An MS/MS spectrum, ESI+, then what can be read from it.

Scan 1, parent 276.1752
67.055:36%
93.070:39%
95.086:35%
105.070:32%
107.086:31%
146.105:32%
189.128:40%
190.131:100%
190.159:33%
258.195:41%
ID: Best ion formula, uncertain: C20H22N+. A better scan would help confirm this. RT = 4.2 min

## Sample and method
Source given for the study: chemicals
Instrument: Q Exactive Plus
Preparation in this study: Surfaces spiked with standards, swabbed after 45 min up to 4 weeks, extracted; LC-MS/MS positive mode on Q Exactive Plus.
Time: 10080 min
Dose: 1 uM
Setting: Bench surface
Material: phenylacetyl L-glutamine
Title: Swabbing Project Massive Documents data
Repository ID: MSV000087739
